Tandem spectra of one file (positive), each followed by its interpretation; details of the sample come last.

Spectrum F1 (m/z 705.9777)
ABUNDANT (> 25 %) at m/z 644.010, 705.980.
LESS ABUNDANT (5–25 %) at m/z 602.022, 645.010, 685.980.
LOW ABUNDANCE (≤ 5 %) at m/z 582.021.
Unknown. Retention 1.7 min.

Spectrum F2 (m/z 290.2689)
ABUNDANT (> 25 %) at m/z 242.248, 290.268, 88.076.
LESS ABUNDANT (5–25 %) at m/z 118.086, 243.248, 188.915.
Best ion formula, uncertain: C16H36NO3+. Confidence 0.50. Retention 5.6 min.
Peak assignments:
88.076 = C4H10NO+
118.086 = C5H12NO2+
242.248 = C15H32NO+ (CH4O2 lost)
290.268 = precursor
Chance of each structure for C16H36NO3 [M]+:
dodecyl-hydroxy-bis(2-hydroxyethyl)azanium, CCCCCCCCCCCC[N+](O)(CCO)CCO (43%)
other (57%)

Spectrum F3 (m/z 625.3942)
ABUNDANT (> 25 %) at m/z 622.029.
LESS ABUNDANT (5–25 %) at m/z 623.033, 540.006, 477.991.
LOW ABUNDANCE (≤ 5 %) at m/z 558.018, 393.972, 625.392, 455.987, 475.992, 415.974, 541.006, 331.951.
Best ion formula, uncertain: C34H57O10+. The call may need more than this one scan. Much of the strong signal is not assigned to this ion. Retention 7.1 min.

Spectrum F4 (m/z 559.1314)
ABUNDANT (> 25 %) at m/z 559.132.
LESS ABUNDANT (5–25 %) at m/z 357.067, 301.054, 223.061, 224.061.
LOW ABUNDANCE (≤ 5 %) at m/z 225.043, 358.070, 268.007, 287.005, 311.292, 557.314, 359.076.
Likely siloxane background ion. This scan alone may not settle the call. Confidence 0.93. Retention 8.7 min.

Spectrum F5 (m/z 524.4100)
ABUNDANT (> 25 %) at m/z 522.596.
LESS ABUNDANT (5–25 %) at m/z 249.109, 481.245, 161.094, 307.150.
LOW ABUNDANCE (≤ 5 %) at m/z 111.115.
Best ion formula, uncertain: C27H59NO6P+. This scan alone may not settle the call. Much of the strong signal is not assigned to this ion. Retention 8.9 min.

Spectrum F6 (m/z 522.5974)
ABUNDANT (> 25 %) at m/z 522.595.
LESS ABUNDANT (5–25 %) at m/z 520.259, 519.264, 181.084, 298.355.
The ion is C36H76N+. Retention 9.0 min.

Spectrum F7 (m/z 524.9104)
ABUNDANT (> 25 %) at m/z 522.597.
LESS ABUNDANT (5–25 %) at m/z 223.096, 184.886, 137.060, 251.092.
Likely inorganic or metal-containing ion. Confidence 0.65. Retention 9.1 min.

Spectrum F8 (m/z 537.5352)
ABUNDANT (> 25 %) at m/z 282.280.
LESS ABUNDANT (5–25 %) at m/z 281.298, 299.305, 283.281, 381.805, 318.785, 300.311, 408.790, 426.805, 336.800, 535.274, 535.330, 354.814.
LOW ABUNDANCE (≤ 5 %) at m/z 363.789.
[M+H]+ of C34H68N2O2; a weak lead is N-[2-(hexadecanoylamino)ethyl]hexadecanamide, CCCCCCCCCCCCCCCC(=O)NCCNC(=O)CCCCCCCCCCCCCCC or something close to it. Confidence 0.65. Retention 9.8 min.
Peak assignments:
282.280 = C18H36NO+
299.305 = C18H39N2O+
Chance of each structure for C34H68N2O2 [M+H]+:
N-[2-(hexadecanoylamino)ethyl]hexadecanamide, CCCCCCCCCCCCCCCC(=O)NCCNC(=O)CCCCCCCCCCCCCCC (65%)
other (35%)

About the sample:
Mass spectrometer: maXis
Run type: blank
Method: C18 positive ESI maXis
Title: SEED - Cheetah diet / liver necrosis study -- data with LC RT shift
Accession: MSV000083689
